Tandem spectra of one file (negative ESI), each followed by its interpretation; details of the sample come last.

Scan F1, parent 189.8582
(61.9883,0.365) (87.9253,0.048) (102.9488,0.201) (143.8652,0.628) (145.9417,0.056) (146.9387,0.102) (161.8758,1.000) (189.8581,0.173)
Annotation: Reads as inorganic or metal-containing ion. tR 318 s. Energy setting: 57.

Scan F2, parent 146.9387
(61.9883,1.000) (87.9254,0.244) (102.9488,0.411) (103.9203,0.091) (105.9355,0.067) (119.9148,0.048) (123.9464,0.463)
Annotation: Reads as inorganic or metal-containing ion. tR 314 s. Energy setting: 57.

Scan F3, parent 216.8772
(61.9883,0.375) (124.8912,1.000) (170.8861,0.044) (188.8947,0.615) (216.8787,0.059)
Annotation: Reads as inorganic or metal-containing ion. tR 315 s. Energy setting: 57.

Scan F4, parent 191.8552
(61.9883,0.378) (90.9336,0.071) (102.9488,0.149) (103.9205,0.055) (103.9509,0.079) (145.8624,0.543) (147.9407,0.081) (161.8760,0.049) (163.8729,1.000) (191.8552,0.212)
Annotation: Reads as inorganic or metal-containing ion. tR 318 s. Energy setting: 57.

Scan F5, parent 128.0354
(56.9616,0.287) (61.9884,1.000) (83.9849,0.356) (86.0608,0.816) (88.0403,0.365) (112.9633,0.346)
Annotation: Best ion formula, uncertain: C5H6NO3-. tR 318 s. Energy setting: 57.
Peak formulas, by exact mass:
  83.9849: C3O3-•

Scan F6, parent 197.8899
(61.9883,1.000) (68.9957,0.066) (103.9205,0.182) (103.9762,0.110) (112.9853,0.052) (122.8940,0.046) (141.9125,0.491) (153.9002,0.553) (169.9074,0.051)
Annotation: Reads as inorganic or metal-containing ion. tR 318 s. Energy setting: 57.

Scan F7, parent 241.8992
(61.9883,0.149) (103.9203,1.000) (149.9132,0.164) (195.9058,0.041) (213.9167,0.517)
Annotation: Reads as inorganic or metal-containing ion. tR 313 s. Energy setting: 57.

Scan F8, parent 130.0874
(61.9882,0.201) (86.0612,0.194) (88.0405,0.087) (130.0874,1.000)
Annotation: Ion formula C6H12NO2-; adduct and structure open. tR 316 s. Energy setting: 57.
Peak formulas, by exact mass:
  86.0612: C4H8NO- (loss of C2H4O)
  88.0405: C3H6NO2- (loss of C3H6)
  130.0874: C6H12NO2- precursor

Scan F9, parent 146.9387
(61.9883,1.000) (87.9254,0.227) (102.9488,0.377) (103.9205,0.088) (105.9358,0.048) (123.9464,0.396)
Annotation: Reads as inorganic or metal-containing ion. tR 319 s. Energy setting: 57.

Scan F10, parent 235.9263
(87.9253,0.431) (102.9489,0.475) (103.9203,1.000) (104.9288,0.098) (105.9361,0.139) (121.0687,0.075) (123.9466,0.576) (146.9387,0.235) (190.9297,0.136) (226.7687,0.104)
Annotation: Reads as inorganic or metal-containing ion. tR 316 s. Energy setting: 57.

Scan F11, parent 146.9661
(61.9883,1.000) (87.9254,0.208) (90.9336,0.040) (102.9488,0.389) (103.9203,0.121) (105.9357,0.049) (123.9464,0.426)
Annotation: Reads as inorganic or metal-containing ion. The spectrum may be mixed. tR 315 s. Energy setting: 57.

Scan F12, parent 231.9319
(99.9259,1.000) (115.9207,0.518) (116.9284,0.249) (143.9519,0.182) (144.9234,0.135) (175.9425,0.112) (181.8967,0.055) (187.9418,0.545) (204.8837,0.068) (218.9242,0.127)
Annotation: Reads as inorganic or metal-containing ion. tR 315 s. Energy setting: 57.

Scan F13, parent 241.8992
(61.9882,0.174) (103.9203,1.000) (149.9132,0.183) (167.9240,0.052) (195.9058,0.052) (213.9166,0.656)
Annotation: Reads as inorganic or metal-containing ion. tR 318 s. Energy setting: 57.

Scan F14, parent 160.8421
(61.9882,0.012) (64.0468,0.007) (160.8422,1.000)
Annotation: Reads as inorganic or metal-containing ion. This scan alone may not settle the call. tR 314 s. Energy setting: 57.

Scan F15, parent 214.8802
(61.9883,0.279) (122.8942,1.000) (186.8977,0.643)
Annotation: Reads as inorganic or metal-containing ion. tR 317 s. Energy setting: 57.

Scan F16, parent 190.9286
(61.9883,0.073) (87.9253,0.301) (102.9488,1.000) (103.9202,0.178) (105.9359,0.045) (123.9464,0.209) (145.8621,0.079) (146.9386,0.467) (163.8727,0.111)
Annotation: Reads as inorganic or metal-containing ion. tR 317 s. Energy setting: 57.

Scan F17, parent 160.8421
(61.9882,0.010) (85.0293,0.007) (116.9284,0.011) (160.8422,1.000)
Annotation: Reads as inorganic or metal-containing ion. This scan alone may not settle the call. tR 319 s. Energy setting: 57.

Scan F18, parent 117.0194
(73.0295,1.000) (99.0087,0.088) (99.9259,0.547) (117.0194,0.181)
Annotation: [M-H]- of C4H6O4, probably Succinic acid, O=C(O)CCC(=O)O. tR 319 s. Energy setting: 57.
Peak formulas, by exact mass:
  73.0295: C3H5O2- (loss of CO2)
  99.0087: C4H3O3- (loss of H2O)
  117.0194: C4H5O4- precursor
Candidates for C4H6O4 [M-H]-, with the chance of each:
  Succinic acid, O=C(O)CCC(=O)O (0.75)
  not listed (0.25)

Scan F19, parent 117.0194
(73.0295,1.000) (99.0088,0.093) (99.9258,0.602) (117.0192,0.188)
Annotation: [M-H]- of C4H6O4, probably Succinic acid, O=C(O)CCC(=O)O. tR 314 s. Energy setting: 57.
Peak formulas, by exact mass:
  73.0295: C3H5O2- (loss of CO2)
  99.0088: C4H3O3- (loss of H2O)
  117.0192: C4H5O4- precursor
Candidates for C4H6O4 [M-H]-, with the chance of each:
  Succinic acid, O=C(O)CCC(=O)O (0.75)
  not listed (0.25)

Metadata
Source given for the study: Eggerthella lenta
Instrument: Thermo Q Exactive HF hybrid Orbitrap
Sample: sample: HR_2243_TP3i_1; time point: TP3; time: 44; arg group: HR; strain: 2243
Project: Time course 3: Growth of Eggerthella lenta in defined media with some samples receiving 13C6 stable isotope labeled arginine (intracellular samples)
